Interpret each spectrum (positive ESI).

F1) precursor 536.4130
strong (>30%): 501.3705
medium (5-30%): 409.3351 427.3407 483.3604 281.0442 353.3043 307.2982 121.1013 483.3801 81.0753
Likely formula C28H54O8 ([M+NH4]+, ion C28H58NO8+). Retention time: 7.9 min.

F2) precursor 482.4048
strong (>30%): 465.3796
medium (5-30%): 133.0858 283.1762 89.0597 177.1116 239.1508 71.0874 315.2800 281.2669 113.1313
Likely formula C25H52O7 ([M+NH4]+, ion C25H56NO7+). Class: Organooxygen compounds. Retention time: 7.9 min.
Possible structures for C25H52O7 [M+NH4]+ (probability): CCCCCCCCCCCCCOCCOCCOCCOCCOCCOCCO, p=0.33; CC(C)CCCCCCCCCCOCCOCCOCCOCCOCCOCCO, p=0.15; not listed, p=0.52
Annotated peaks: 465.3796 C25H53O7+ (loss of NH3); 283.1762 C12H27O7+; 239.1508 C10H23O6+; 113.1313 C8H17+

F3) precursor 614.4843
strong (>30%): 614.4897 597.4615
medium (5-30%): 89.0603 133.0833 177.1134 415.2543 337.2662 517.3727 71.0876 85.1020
Tentative composition C31H68NO10+. Retention time: 7.9 min.
Possible structures for C31H64O10 [M+NH4]+ (probability): CCCCCCCCCCCCCOCCOCCOCCOCCOCCOCCOCCOCCOCCO, p=0.17; not listed, p=0.83
Annotated peaks: 614.4897 C31H68NO10+ precursor; 597.4615 C31H65O10+ (loss of NH3); 415.2543 C18H39O10+; 177.1134 C8H17O4+; 89.0603 C4H9O2+; 85.1020 C6H13+

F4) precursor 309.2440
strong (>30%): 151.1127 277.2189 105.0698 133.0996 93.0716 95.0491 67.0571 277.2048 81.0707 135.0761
Tentative composition C19H33O3+. Retention time: 7.9 min.

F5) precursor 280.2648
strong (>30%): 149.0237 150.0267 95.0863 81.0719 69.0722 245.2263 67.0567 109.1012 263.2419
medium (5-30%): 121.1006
The ion is C18H34NO+. A better scan would help confirm this. Much of the strong signal is not assigned to this ion. Retention time: 7.9 min.

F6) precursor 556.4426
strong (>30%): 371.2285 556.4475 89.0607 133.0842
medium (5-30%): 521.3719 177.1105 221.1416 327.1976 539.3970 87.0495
Likely Octaethylene glycol monododecyl ether, CCCCCCCCCCCCOCCOCCOCCOCCOCCOCCOCCOCCO or a close isomer (C28H58O9, [M+NH4]+). Class: Organooxygen compounds. A better scan would help confirm this. Retention time: 7.8 min.
Possible structures for C28H58O9 [M+NH4]+ (probability): Octaethylene glycol monododecyl ether, CCCCCCCCCCCCOCCOCCOCCOCCOCCOCCOCCOCCO, p=0.70; not listed, p=0.30
Annotated peaks: 556.4475 C28H62NO9+ precursor; 371.2285 C16H35O9+; 89.0607 C4H9O2+

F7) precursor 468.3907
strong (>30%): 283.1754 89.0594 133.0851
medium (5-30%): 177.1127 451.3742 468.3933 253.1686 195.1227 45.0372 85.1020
Likely formula C24H50O7 ([M+NH4]+, ion C24H54NO7+). Class: Organooxygen compounds. Retention time: 7.9 min.
Possible structures for C24H50O7 [M+NH4]+ (probability): Hexaethylene glycol monododecyl ether, CCCCCCCCCCCCOCCOCCOCCOCCOCCOCCO, p=0.14; CCCCCCCCCCC(C)OCCOCCOCCOCCOCCOCCO (in silico), p=0.10; CC(C)CC(C)CC(CC(C)C)OCCOCCOCCOCCOCCOCCO, p=0.05; not listed, p=0.71
Annotated peaks: 468.3933 C24H54NO7+ precursor; 283.1754 C12H27O7+; 195.1227 C8H19O5+; 85.1020 C6H13+

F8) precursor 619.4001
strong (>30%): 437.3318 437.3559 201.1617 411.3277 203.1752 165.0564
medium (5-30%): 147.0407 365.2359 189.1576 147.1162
Tentative composition C39H55O6+. A better scan would help confirm this. Retention time: 7.9 min.

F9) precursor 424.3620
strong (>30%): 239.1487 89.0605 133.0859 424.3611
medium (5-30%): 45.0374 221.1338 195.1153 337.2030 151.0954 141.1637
[M+NH4]+ of C22H46O6; a weak lead is Laureth-5, CCCCCCCCCCCCOCCOCCOCCOCCOCCO or something close to it. Retention time: 7.9 min.
Possible structures for C22H46O6 [M+NH4]+ (probability): Laureth-5, CCCCCCCCCCCCOCCOCCOCCOCCOCCO, p=0.67; CCCCCCCCCCC(C)OCCOCCOCCOCCOCCO, p=0.06; not listed, p=0.27
Annotated peaks: 424.3611 C22H50NO6+ precursor; 239.1487 C10H23O6+; 151.0954 C6H15O4+; 141.1637 C10H21+

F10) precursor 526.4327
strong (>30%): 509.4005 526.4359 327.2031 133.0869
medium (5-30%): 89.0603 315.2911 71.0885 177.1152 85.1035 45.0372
The ion is C27H60NO8+. A better scan would help confirm this. Retention time: 7.9 min.

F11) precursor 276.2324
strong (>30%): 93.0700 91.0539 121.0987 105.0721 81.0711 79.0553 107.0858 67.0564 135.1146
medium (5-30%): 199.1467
The ion is C18H30NO+. A better scan would help confirm this. Retention time: 7.8 min.
Annotated peaks: 199.1467 C15H19+ (loss of C3H11NO); 107.0858 C8H11+; 93.0700 C7H9+; 91.0539 C7H7+; 81.0711 C6H9+; 79.0553 C6H7+

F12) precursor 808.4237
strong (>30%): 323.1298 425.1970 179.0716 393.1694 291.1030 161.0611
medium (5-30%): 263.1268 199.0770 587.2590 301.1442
Likely formula C45H58O12 ([M+NH4]+, ion C45H62NO12+). Retention time: 8.0 min.
Possible structures for C45H58O12 [M+NH4]+ (probability): COc1cc(C(Oc2ccc(C=CCOC(=O)CC(C)C)cc2OC)C(COC(=O)CC(C)C)Oc2ccc(C=CCOC(=O)CC(C)C)cc2OC)ccc1O (in silico), p=0.19; not listed, p=0.81
Annotated peaks: 425.1970 C25H29O6+; 393.1694 C24H25O5+; 323.1298 C20H19O4+; 301.1442 C18H21O4+; 291.1030 C19H15O3+; 263.1268 C15H19O4+; 199.0770 C13H11O2+; 179.0716 C10H11O3+; 161.0611 C10H9O2+

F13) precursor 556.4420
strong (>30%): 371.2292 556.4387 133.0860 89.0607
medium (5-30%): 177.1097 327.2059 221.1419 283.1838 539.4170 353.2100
Likely Octaethylene glycol monododecyl ether, CCCCCCCCCCCCOCCOCCOCCOCCOCCOCCOCCOCCO or a close isomer (C28H58O9, [M+NH4]+). Class: Organooxygen compounds. Retention time: 7.8 min.
Possible structures for C28H58O9 [M+NH4]+ (probability): Octaethylene glycol monododecyl ether, CCCCCCCCCCCCOCCOCCOCCOCCOCCOCCOCCOCCO, p=0.70; not listed, p=0.30
Annotated peaks: 556.4387 C28H62NO9+ precursor; 539.4170 C28H59O9+ (loss of NH3); 371.2292 C16H35O9+; 133.0860 C6H13O3+; 89.0607 C4H9O2+

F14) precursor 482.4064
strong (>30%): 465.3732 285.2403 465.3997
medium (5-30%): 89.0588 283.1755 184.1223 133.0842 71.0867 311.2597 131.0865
The ion is C25H56NO7+. A better scan would help confirm this. Retention time: 7.8 min.

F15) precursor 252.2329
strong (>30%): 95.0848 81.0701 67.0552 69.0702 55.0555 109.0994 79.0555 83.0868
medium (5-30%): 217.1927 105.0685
A weak lead: FA 16:2 amide, C16H29NO, [M+H]+. Retention time: 7.8 min.
Annotated peaks: 95.0848 C7H11+; 83.0868 C6H11+; 81.0701 C6H9+; 79.0555 C6H7+; 69.0702 C5H9+; 67.0552 C5H7+; 55.0555 C4H7+

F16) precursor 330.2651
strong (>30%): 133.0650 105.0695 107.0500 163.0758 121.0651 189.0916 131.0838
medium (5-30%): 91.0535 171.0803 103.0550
Tentative composition C18H36NO4+. Retention time: 7.9 min.
Annotated peaks: 163.0758 C10H11O2+; 133.0650 C9H9O+; 121.0651 C8H9O+; 107.0500 C7H7O+; 105.0695 C8H9+; 103.0550 C8H7+; 91.0535 C7H7+

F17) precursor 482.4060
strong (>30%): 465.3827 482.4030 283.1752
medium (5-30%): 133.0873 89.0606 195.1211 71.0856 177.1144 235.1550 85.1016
Likely formula C25H52O7 ([M+NH4]+, ion C25H56NO7+). Class: Organooxygen compounds. Retention time: 7.9 min.
Possible structures for C25H52O7 [M+NH4]+ (probability): CCCCCCCCCCCCCOCCOCCOCCOCCOCCOCCO, p=0.33; CC(C)CCCCCCCCCCOCCOCCOCCOCCOCCOCCO, p=0.15; not listed, p=0.52
Annotated peaks: 482.4030 C25H56NO7+ precursor; 465.3827 C25H53O7+ (loss of NH3); 283.1752 C12H27O7+; 235.1550 C11H23O5+; 85.1016 C6H13+; 71.0856 C5H11+

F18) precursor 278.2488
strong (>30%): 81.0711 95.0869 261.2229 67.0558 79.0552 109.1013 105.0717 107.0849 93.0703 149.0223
A weak lead: FA 18:3 amide, C18H31NO, [M+H]+. Retention time: 7.9 min.
Annotated peaks: 261.2229 C18H29O+ (loss of NH3); 109.1013 C8H13+; 107.0849 C8H11+; 95.0869 C7H11+; 93.0703 C7H9+; 81.0711 C6H9+; 79.0552 C6H7+

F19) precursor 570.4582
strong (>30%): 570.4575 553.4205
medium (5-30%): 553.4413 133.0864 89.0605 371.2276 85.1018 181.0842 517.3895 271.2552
Tentative composition C29H64NO9+. Retention time: 7.9 min.

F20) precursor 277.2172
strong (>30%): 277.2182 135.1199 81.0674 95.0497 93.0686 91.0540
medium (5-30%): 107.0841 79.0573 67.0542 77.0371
Likely formula C18H28O2 ([M+H]+, ion C18H29O2+). Retention time: 7.8 min.

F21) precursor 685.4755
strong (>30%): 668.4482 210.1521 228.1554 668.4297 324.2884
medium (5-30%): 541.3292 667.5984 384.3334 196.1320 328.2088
Likely Enniatin A1, CCC(C)C1C(=O)OC(C(C)C)C(=O)N(C)C(C(C)CC)C(=O)OC(C(C)C)C(=O)N(C)C(C(C)C)C(=O)OC(C(C)C)C(=O)N1C or a close isomer (C35H61N3O9, [M+NH4]+). Retention time: 7.7 min.
Possible structures for C35H61N3O9 [M+NH4]+ (probability): CCC(C)C1C(=O)OC(C(C)C)C(=O)N(C)C(C(C)C)C(=O)OC(C(C)C)C(=O)N(C)C(C(C)C)C(=O)OC(CC(C)C)C(=O)N1C, p=0.14; Enniatin A1, CCC(C)C1C(=O)OC(C(C)C)C(=O)N(C)C(C(C)CC)C(=O)OC(C(C)C)C(=O)N(C)C(C(C)C)C(=O)OC(C(C)C)C(=O)N1C, p=0.13; Enniatin I, CCC(C)C1OC(=O)C(C(C)C)N(C)C(=O)C(C(C)C)OC(=O)C(C(C)C)N(C)C(=O)C(C(C)CC)OC(=O)C(C(C)C)N(C)C1=O, p=0.03; not listed, p=0.70
Annotated peaks: 668.4482 C35H62N3O9+ (loss of NH3); 324.2884 C20H38NO2+

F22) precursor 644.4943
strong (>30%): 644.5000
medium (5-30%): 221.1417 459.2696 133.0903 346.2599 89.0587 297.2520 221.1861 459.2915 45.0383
Tentative composition C32H70NO11+. Retention time: 7.8 min.

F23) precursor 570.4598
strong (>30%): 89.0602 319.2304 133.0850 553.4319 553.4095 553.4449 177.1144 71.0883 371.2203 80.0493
Tentative composition C29H64NO9+. A better scan would help confirm this. Retention time: 7.8 min.
Annotated peaks: 553.4319 C29H61O9+ (loss of NH3); 133.0850 C6H13O3+; 89.0602 C4H9O2+

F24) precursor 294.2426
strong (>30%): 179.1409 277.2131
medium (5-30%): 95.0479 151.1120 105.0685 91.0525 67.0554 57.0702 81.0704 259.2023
The ion is C18H32NO2+. Retention time: 8.0 min.

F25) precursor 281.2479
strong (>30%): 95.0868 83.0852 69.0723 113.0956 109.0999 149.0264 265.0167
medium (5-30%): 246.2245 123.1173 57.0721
The ion is C18H33O2+. A better scan would help confirm this. Retention time: 7.9 min.

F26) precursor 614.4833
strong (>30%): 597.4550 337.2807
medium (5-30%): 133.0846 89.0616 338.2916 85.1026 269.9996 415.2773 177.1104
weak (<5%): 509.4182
Losses from the precursor: NH3 to 597.4550. Small ions: 85.1026 C6H13+. Retention time: 7.8 min.

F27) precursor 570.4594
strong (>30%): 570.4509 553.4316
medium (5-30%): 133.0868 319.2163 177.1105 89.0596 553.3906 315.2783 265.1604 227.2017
Losses from the precursor: NH3 to 553.4316. Small ions: 89.0596 C4H9O2+. Retention time: 7.8 min.

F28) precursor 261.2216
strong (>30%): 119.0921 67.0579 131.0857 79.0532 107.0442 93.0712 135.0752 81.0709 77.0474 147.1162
The ion is C18H29O+. Retention time: 7.9 min.

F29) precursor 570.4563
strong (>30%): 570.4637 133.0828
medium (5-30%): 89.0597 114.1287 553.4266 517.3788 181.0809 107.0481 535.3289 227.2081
Small ions: 114.1287 C7H16N+, 89.0597 C4H9O2+. Retention time: 7.7 min.

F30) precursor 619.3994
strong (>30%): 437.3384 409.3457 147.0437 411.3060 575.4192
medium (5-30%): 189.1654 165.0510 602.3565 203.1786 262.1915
Likely formula C39H54O6 ([M+H]+, ion C39H55O6+). Retention time: 7.9 min.
Possible structures for C39H54O6 [M+H]+ (probability): C=C(C)C1CCC2(COC(=O)C=Cc3ccc(O)cc3)CCC3(C(=O)O)C(CCC4C5(C)CCC(O)C(C)(C)C5CCC43C)C12, p=0.30; CC1(C)CCC23CCC4(C)C(CCC5C6(C)CC(O)C(OC(=O)C=Cc7ccc(O)cc7)C(C)(C)C6CCC54C)C2C1OC3=O, p=0.08; not listed, p=0.62
Annotated peaks: 437.3384 C30H45O2+; 411.3060 C31H39+; 409.3457 C29H45O+; 203.1786 C15H23+; 189.1654 C14H21+; 147.0437 C9H7O2+

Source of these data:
Acquired on: TripleTOF 5600
Run details: method: positive mode, TripleTOF 5600; run type: pooled QC
Project: Nitrogen deposition soil samples
